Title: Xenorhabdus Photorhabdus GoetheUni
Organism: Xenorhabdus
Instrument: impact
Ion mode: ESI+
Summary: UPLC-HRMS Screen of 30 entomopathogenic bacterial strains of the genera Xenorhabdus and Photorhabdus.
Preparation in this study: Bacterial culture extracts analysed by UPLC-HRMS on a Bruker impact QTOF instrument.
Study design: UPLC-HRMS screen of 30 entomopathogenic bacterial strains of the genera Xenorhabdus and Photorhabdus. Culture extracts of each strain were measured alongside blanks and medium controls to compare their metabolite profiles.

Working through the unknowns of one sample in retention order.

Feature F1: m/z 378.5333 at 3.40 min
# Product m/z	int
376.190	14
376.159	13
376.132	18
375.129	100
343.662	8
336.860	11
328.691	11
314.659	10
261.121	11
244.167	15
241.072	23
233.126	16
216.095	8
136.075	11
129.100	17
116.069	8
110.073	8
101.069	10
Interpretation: By mass alone: 116.069 C5H10NO2+, 101.069 C4H9N2O+.

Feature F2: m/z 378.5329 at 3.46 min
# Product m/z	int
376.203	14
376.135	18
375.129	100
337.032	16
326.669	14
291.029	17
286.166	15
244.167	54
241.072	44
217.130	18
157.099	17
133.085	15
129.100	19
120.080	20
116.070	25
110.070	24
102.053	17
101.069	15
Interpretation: By mass alone: 120.080 C8H10N+, 116.070 C5H10NO2+, 102.053 C4H8NO2+, 101.069 C4H9N2O+.

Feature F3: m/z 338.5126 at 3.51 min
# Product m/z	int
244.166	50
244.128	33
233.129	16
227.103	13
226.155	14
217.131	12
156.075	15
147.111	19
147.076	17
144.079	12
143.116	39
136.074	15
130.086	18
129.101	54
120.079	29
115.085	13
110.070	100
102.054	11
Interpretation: By mass alone: 115.085 C5H11N2O+, 102.054 C4H8NO2+.

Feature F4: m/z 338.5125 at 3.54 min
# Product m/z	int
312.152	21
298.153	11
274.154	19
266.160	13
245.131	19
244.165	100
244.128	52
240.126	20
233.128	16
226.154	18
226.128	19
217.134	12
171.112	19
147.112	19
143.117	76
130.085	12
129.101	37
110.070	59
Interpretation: Not annotated.

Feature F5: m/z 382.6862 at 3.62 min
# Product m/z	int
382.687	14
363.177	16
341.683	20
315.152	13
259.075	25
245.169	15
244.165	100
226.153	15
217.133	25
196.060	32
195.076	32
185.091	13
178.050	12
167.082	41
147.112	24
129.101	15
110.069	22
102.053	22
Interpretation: By mass alone: 102.053 C4H8NO2+.

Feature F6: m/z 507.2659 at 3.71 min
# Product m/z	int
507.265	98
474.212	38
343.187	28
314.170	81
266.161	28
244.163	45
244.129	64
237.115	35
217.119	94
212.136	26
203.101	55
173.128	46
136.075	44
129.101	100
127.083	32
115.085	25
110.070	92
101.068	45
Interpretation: By mass alone: 115.085 C5H11N2O+, 101.068 C4H9N2O+.

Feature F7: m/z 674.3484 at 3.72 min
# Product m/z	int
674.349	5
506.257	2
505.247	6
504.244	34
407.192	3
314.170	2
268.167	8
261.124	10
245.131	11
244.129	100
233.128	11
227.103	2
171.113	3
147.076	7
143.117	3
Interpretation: [M+H]+ of C32H47N7O9; a weak lead is CC(N)C(=O)NC(C(=O)N1CCCC1C(=O)NC(Cc1ccc(O)cc1)C(=O)N1CCCC1C(=O)NC(CCC(N)=O)C(=O)O)C(C)C or something close to it.
Peaks: 147.076 = C5H11N2O3+; 261.124 = C19H17O+; 268.167 = C18H22NO+; 674.349 = C32H48N7O9+ precursor
Ranked candidates for C32H47N7O9 [M+H]+: CC(N)C(=O)NC(C(=O)N1CCCC1C(=O)NC(Cc1ccc(O)cc1)C(=O)N1CCCC1C(=O)NC(CCC(N)=O)C(=O)O)C(C)C, p=0.51; other, p=0.49

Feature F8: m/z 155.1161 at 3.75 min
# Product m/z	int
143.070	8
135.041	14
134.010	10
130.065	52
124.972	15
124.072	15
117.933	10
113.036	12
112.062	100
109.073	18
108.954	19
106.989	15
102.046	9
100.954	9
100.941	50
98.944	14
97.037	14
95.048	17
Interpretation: Tentative composition C8H15N2O+. This scan alone may not settle the call. Some main peaks are unassigned, so the spectrum may be mixed.

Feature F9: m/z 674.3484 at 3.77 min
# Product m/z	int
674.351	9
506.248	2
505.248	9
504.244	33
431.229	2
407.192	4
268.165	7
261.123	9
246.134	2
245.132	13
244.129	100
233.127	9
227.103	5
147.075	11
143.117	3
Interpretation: [M+H]+ of C32H47N7O9; a weak lead is CC(N)C(=O)NC(C(=O)N1CCCC1C(=O)NC(Cc1ccc(O)cc1)C(=O)N1CCCC1C(=O)NC(CCC(N)=O)C(=O)O)C(C)C or something close to it.
Peaks: 147.075 = C5H11N2O3+; 233.127 = C13H17N2O2+; 674.351 = C32H48N7O9+ precursor
Ranked candidates for C32H47N7O9 [M+H]+: CC(N)C(=O)NC(C(=O)N1CCCC1C(=O)NC(Cc1ccc(O)cc1)C(=O)N1CCCC1C(=O)NC(CCC(N)=O)C(=O)O)C(C)C, p=0.51; other, p=0.49

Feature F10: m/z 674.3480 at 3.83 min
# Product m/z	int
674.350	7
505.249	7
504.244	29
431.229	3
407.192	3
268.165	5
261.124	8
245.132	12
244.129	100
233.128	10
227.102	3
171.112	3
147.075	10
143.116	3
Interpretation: [M+H]+ of C32H47N7O9; a weak lead is CC(N)C(=O)NC(C(=O)N1CCCC1C(=O)NC(Cc1ccc(O)cc1)C(=O)N1CCCC1C(=O)NC(CCC(N)=O)C(=O)O)C(C)C or something close to it.
Peaks: 147.075 = C5H11N2O3+; 261.124 = C19H17O+; 674.350 = C32H48N7O9+ precursor
Ranked candidates for C32H47N7O9 [M+H]+: CC(N)C(=O)NC(C(=O)N1CCCC1C(=O)NC(Cc1ccc(O)cc1)C(=O)N1CCCC1C(=O)NC(CCC(N)=O)C(=O)O)C(C)C, p=0.51; other, p=0.49

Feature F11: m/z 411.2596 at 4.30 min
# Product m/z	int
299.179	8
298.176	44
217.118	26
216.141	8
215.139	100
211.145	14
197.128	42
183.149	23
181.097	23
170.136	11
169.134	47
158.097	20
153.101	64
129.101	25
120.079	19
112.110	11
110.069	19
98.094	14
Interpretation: Ion C20H35N4O5+, likely [M+H]+ of C20H34N4O5; structure open.
Peaks: 98.094 = C6H12N+; 110.069 = C5H8N3+; 112.110 = C7H14N+; 120.079 = C8H10N+; 129.101 = C6H13N2O+; 153.101 = C8H13N2O+; 158.097 = C11H12N+; 169.134 = C9H17N2O+; 181.097 = C9H13N2O2+; 183.149 = C10H19N2O+; 197.128 = C10H17N2O2+

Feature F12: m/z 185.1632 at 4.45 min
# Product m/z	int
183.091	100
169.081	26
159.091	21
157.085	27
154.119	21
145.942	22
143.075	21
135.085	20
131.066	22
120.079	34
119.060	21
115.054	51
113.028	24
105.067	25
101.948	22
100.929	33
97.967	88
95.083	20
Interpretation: Tentative composition C10H21N2O+. This scan alone may not settle the call. Some main peaks are unassigned, so the spectrum may be mixed.

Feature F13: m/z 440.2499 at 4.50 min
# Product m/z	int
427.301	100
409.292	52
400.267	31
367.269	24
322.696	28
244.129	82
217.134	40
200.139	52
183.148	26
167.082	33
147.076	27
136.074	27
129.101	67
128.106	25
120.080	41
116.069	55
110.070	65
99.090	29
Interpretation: Ion C20H34N5O6+, likely [M+H]+ of C20H33N5O6; structure open. This scan alone may not settle the call.
Peaks: 99.090 = C5H11N2+; 110.070 = C5H8N3+; 116.069 = C5H10NO2+; 120.080 = C8H10N+; 128.106 = C7H14NO+; 129.101 = C6H13N2O+; 136.074 = C8H10NO+; 147.076 = C5H11N2O3+; 183.148 = C10H19N2O+; 217.134 = C13H17N2O+
Ranked candidates for C20H33N5O6 [M+H]+: CC(C)C(NC(=O)C1CCCN1)C(=O)N1CCCC1C(=O)NC(CCC(N)=O)C(=O)O (in silico), p=0.21; other, p=0.79

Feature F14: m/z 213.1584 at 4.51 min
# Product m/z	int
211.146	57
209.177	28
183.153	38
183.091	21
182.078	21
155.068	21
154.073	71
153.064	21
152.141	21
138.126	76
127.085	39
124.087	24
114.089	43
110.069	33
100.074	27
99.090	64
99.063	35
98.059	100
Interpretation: Tentative composition C11H21N2O2+. This scan alone may not settle the call.

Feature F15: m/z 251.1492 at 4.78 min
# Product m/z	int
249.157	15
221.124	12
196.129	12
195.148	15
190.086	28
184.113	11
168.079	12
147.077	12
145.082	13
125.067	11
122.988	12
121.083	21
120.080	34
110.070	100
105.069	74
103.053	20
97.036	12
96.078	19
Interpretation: By mass alone: 121.083 C5H13O3+.

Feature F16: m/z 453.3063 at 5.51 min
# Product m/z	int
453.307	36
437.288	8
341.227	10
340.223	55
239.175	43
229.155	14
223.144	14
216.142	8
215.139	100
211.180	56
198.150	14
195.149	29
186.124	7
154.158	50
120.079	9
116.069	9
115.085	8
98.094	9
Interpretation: Ion C23H41N4O5+, likely [M+H]+ of C23H40N4O5; structure open.
Peaks: 98.094 = C6H12N+; 115.085 = C5H11N2O+; 116.069 = C5H10NO2+; 120.079 = C8H10N+; 154.158 = C10H20N+; 195.149 = C11H19N2O+; 211.180 = C12H23N2O+; 453.307 = C23H41N4O5+ precursor

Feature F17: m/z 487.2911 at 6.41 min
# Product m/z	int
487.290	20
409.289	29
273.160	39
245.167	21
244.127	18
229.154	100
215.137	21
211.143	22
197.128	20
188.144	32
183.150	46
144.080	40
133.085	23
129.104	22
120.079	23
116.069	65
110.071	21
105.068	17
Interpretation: Ion C26H39N4O5+, likely [M+H]+ of C26H38N4O5; structure open. This scan alone may not settle the call.
Peaks: 105.068 = C8H9+; 110.071 = C5H8N3+; 116.069 = C5H10NO2+; 120.079 = C8H10N+; 144.080 = C10H10N+; 183.150 = C10H19N2O+; 211.143 = C11H19N2O2+; 215.137 = C10H19N2O3+; 229.154 = C11H21N2O3+; 244.127 = C10H18N3O4+; 273.160 = C16H21N2O2+; 487.290 = C26H39N4O5+ precursor

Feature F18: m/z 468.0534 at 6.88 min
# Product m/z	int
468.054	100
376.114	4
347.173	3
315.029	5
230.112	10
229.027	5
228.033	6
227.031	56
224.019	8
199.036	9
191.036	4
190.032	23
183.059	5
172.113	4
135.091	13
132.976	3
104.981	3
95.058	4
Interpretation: Formula candidates: C14H18N3O13S+ (score 0.15, explains 90%).

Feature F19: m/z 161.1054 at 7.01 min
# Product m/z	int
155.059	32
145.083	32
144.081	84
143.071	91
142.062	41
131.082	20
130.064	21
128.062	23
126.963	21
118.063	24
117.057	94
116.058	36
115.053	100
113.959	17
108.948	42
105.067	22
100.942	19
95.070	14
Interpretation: The ion is C10H13N2+. Some main peaks are unassigned, so the spectrum may be mixed.

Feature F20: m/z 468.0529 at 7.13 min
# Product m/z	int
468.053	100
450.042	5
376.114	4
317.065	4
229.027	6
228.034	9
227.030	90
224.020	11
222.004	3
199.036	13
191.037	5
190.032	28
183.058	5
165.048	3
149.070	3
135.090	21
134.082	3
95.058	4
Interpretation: Formula candidates: C14H18N3O13S+ (score 0.18, explains 97%); C18H18N3O8S2+ (score 0.09, explains 100%).

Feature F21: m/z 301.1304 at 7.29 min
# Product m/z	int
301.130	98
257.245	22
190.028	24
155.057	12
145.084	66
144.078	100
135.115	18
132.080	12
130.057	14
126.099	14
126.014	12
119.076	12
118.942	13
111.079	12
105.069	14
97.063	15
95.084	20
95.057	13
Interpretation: Ion C18H18N2NaO+, likely [M+Na]+ of C18H18N2O; structure open. This ion alone may not settle the call.
Peaks: 95.057 = C3H8N2Na+; 105.069 = C8H9+ (C10H9N2NaO lost); 111.079 = C7H11O+ (C11H7N2Na lost); 132.080 = C9H10N+ (C9H8NNaO lost); 135.115 = C10H15+ (C8H3N2NaO lost); 155.057 = C8H8N2Na+ (C10H10O lost); 301.130 = C18H18N2NaO+ precursor

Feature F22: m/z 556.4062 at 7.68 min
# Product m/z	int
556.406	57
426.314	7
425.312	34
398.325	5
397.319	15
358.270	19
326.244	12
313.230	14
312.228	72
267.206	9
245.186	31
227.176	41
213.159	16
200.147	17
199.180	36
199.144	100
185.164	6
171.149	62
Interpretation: [M+H]+ of C28H53N5O6; a weak lead is CCC(C)C(NC(=O)C(CC(C)C)NC(=O)C(NC(=O)C(N)C(C)C)C(C)C)C(=O)NC(CC(C)C)C(=O)O or something close to it.
Peaks: 171.149 = C9H19N2O+; 185.164 = C10H21N2O+; 199.144 = C10H19N2O2+; 199.180 = C11H23N2O+; 312.228 = C16H30N3O3+; 326.244 = C17H32N3O3+; 358.270 = C18H36N3O4+ (C10H18N2O2 lost); 397.319 = C26H41N2O+ (C2H13N3O5 lost); 556.406 = C28H54N5O6+ precursor

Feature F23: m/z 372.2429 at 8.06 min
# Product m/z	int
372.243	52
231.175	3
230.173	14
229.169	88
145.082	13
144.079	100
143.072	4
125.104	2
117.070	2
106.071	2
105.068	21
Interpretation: Tentative composition C25H30N3+.
Peaks: 105.068 = C8H9+; 144.079 = C10H10N+; 229.169 = C15H21N2+ (C10H9N lost); 372.243 = C25H30N3+ precursor

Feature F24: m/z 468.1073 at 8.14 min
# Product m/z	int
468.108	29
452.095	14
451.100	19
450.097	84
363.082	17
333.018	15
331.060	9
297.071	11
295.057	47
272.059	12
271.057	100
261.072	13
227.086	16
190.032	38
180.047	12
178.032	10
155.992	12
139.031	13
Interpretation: Tentative composition C20H26N3O4S3+.
Peaks: 139.031 = C6H7N2S+; 155.992 = C6H6NS2+; 180.047 = C9H10NOS+; 333.018 = C15H13N2OS3+ (C5H13NO3 lost); 450.097 = C20H24N3O3S3+ (H2O lost); 468.108 = C20H26N3O4S3+ precursor
Ranked candidates for C20H25N3O4S3 [M+H]+: COC(=O)C1(C)CSC(CC(O)C2CSC(C3CSC(c4ccccc4O)=N3)N2)=N1 (in silico), p=0.11; other, p=0.89

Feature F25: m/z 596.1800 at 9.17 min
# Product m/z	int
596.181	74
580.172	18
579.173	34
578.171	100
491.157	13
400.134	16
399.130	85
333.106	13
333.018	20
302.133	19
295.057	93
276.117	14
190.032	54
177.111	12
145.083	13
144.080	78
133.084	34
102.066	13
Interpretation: Precursor loses H2O to 578.171. Formula candidates: C36H26N3O6+ (score 0.24, explains 93%).
